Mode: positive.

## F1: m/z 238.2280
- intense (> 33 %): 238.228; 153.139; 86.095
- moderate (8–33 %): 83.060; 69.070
Ion formula probably C14H28N3+. Estimated probability 0.60. Retention 7.5 min.
Assigned peaks: m/z 238.228 C14H28N3+ precursor; m/z 153.139 C9H17N2+; m/z 86.095 C5H12N+; m/z 83.060 C4H7N2+; m/z 69.070 C5H9+

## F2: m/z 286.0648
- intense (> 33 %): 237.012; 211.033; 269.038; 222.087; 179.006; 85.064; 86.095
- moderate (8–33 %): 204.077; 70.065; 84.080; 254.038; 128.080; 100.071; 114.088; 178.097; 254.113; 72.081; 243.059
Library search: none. No confident formula. Losses from the precursor: NH3 to 269.038, CH4O to 254.038, HNCO to 243.059, C2H5NO2 to 211.033. Fragments with one fitting formula: 72.081 C4H10N+, 70.065 C4H8N+. Possible markers: 70.065 (proline immonium). Retention 7.5 min.

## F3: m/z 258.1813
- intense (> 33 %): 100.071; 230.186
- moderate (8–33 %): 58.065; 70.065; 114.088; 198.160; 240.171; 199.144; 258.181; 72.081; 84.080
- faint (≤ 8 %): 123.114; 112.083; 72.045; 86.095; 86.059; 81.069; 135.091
Ion C12H24N3O3+, likely [M+H]+ of C12H23N3O3; structure open. Class: Carboxylic acids and derivatives. Estimated probability 0.95. Retention 7.5 min.
Assigned peaks: m/z 258.181 C12H24N3O3+ precursor; m/z 240.171 C12H22N3O2+; m/z 230.186 C11H24N3O2+; m/z 199.144 C10H19N2O2+; m/z 198.160 C10H20N3O+; m/z 135.091 C8H11N2+; m/z 86.095 C5H12N+; m/z 86.059 C4H8NO+; m/z 84.080 C5H10N+; m/z 81.069 C6H9+; m/z 72.081 C4H10N+; m/z 72.045 C3H6NO+; m/z 70.065 C4H8N+; m/z 58.065 C3H8N+
Possible structures for C12H23N3O3 [M+H]+ (probability): CC(=O)NCCCCN(C=O)CCCNC(C)=O (in silico) 0.22; none of these 0.78

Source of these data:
Organism or sample type: Caenorhabditis elegans
Acquired on: Q Exactive HF
Run details: genotype: cest-33 mutant; material: spent medium (exo-metabolome); method: positive ion mode
Project: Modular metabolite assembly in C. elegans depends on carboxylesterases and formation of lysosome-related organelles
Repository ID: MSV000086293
